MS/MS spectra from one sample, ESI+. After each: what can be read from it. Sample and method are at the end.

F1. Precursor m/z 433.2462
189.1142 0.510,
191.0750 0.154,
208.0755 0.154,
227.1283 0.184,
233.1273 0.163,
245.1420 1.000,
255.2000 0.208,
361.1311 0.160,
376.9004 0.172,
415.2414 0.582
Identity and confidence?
Ion formula probably C21H37O9+. This scan alone may not settle the call. Some main peaks are unassigned, so the spectrum may be mixed. Observed at 264 s.

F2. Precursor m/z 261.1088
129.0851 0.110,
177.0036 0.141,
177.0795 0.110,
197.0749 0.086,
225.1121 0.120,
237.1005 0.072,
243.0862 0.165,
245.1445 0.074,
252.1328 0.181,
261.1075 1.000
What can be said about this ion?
Ion formula C13H18NaO4+; adduct and structure open. This scan alone may not settle the call. Observed at 248 s.

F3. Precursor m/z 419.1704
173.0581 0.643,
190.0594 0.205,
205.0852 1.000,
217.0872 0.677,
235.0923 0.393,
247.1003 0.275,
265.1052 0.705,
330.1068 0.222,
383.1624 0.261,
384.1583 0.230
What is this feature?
Tentatively syringaresinol, COc1cc(C2OCC3C(c4cc(OC)c(O)c(OC)c4)OCC23)cc(OC)c1O (C22H26O8, [M+H]+). Observed at 226 s.

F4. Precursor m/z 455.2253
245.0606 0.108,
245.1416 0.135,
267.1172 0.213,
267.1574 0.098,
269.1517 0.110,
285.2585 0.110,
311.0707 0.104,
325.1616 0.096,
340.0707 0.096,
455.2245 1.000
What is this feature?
Ion formula probably C21H36NaO9+. This ion alone may not settle the call. Observed at 265 s.

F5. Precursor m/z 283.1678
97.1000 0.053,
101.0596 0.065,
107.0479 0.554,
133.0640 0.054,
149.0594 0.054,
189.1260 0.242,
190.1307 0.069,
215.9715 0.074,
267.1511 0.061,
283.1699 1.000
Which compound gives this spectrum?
Likely formula C19H22O2 ([M+H]+, ion C19H23O2+). This scan alone may not settle the call. Observed at 268 s.
Peak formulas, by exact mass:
- 97.1000 = C7H13+ (loss of C12H10O2)
- 101.0596 = C5H9O2+ (loss of C14H14)
- 107.0479 = C7H7O+ (loss of C12H16O)
- 133.0640 = C9H9O+ (loss of C10H14O)
- 149.0594 = C9H9O2+ (loss of C10H14)
- 189.1260 = C13H17O+ (loss of C6H6O)
- 283.1699 = C19H23O2+ (precursor)

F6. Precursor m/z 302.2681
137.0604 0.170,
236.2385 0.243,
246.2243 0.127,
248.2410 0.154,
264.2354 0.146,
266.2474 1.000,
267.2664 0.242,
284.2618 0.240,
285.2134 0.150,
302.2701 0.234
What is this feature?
Ion formula probably C17H36NO3+. Observed at 279 s.

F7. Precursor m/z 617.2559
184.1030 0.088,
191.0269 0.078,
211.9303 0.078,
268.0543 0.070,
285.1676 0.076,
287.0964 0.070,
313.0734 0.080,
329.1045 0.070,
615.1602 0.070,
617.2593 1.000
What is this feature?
Ion formula probably C30H42NaO12+. This scan alone may not settle the call. Observed at 225 s.

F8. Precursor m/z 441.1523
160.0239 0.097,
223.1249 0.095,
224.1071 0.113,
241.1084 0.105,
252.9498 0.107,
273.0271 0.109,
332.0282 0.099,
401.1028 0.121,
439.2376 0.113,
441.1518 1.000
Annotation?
Ion formula probably C22H26NaO8+. This scan alone may not settle the call. Observed at 227 s.

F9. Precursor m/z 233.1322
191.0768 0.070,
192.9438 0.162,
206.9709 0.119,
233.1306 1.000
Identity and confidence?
Ion formula probably C18H17+. This scan alone may not settle the call. Observed at 250 s.

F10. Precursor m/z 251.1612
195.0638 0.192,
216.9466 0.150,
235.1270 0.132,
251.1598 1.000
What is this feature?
Ion formula probably C13H24NaO3+. This scan alone may not settle the call. Observed at 239 s.

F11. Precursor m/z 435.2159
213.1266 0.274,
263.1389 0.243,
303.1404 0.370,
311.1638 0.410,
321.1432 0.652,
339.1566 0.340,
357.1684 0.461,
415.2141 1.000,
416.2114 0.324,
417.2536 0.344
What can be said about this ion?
Likely Triamcinolone acetonide, CC1(C)OC2CC3C4CCC5=CC(=O)C=CC5(C)C4(F)C(O)CC3(C)C2(C(=O)CO)O1 or a close isomer (C24H31FO6, [M+H]+). Class: Steroids and steroid derivatives. Observed at 257 s.
Chance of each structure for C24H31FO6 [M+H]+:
- Triamcinolone acetonide, CC1(C)OC2CC3C4CCC5=CC(=O)C=CC5(C)C4(F)C(O)CC3(C)C2(C(=O)CO)O1: 0.44
- flunisolide, CC1(C)OC2CC3C4CC(F)C5=CC(=O)C=CC5(C)C4C(O)CC3(C)C2(C(=O)CO)O1: 0.04
- CCC1OC2CC3C4CCC5=CC(=O)C=CC5(C)C4(F)C(O)CC3(C)C2(C(=O)CO)O1 (in silico): 0.03
- other: 0.49
Peak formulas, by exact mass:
- 213.1266 = C15H17O+
- 303.1404 = C18H20FO3+ (loss of C6H12O3)
- 339.1566 = C21H23O4+ (loss of C3H9FO2)
- 415.2141 = C24H31O6+ (loss of HF)

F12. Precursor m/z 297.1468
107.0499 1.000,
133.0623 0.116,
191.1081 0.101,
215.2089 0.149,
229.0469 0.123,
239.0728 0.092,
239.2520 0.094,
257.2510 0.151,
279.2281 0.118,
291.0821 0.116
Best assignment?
Ion formula probably C19H21O3+. Observed at 270 s.
Chance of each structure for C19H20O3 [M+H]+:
- Platyphyllenone, O=C(C=CCCc1ccc(O)cc1)CCc1ccc(O)cc1: 0.36
- other: 0.64
Peak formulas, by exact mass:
- 107.0499 = C7H7O+ (loss of C12H14O2)

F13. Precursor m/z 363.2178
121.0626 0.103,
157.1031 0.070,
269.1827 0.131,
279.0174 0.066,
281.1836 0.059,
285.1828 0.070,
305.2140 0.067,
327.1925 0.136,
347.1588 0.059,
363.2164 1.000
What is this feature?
Ion formula C21H31O5+; adduct and structure open. This scan alone may not settle the call. Observed at 228 s.

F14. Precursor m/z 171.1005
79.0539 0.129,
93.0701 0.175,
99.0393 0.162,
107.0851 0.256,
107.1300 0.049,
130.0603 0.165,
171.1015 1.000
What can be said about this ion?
Ion formula probably C9H15O3+. Observed at 248 s.
Chance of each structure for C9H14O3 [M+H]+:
- Myrotheciumone A, CC1C2CC(=O)OC2CC1(C)O: 0.12
- other: 0.88
Peak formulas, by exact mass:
- 79.0539 = C6H7+ (loss of C3H8O3)
- 93.0701 = C7H9+ (loss of C2H6O3)
- 107.0851 = C8H11+ (loss of CH2O2 + H2O)
- 171.1015 = C9H15O3+ (precursor)

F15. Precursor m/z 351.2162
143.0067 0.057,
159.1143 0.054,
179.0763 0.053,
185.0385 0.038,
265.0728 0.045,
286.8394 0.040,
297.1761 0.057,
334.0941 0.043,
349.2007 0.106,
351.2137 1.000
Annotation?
Ion formula probably C20H31O5+. This scan alone may not settle the call. Observed at 236 s.

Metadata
Sample origin: Homo sapiens
Mass spectrometer: maXis
Preparation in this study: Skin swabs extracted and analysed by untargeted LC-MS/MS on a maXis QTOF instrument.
Clinical group: psoriasis
Material: skin swab
Study: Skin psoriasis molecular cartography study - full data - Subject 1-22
